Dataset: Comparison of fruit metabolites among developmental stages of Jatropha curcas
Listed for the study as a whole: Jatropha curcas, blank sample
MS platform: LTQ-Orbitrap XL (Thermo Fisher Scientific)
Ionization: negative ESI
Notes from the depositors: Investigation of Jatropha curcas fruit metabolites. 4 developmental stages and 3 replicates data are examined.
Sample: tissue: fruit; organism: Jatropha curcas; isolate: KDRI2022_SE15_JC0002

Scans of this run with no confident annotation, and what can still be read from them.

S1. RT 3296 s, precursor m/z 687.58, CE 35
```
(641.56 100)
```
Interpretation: Reads as inorganic or metal-containing ion. This scan alone may not settle the call. Confidence 0.78.

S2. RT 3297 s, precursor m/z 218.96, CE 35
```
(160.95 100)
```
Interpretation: The ion is C8H5Cl2O3-.

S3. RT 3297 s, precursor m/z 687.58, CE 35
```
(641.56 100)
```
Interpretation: Reads as inorganic or metal-containing ion. This scan alone may not settle the call. Confidence 0.78.

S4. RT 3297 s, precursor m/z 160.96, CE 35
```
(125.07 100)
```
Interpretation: The ion is C6H3Cl2O-. Possibly formed in the source.

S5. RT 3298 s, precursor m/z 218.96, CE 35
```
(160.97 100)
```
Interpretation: Tentative composition C8H5Cl2O3-.

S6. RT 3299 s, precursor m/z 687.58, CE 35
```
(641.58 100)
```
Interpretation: Reads as inorganic or metal-containing ion. This scan alone may not settle the call. Confidence 0.78.

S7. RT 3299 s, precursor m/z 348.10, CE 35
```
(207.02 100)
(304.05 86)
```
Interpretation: Tentatively Ampicillin, CC1(C)SC2C(NC(=O)C(N)c3ccccc3)C(=O)N2C1C(=O)O or a related isomer (C16H19N3O4S, [M-H]-). This scan alone may not settle the call. Confidence 0.68.
Structure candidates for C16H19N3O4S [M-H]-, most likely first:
- 0.68 Ampicillin, CC1(C)SC2C(NC(=O)C(N)c3ccccc3)C(=O)N2C1C(=O)O
- 0.03 Penicillin T, CC1(C)SC2C(NC(=O)Cc3ccc(N)cc3)C(=O)N2C1C(=O)O
- 0.29 other

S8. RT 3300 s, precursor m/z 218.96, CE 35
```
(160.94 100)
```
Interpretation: Tentative composition C8H5Cl2O3-.
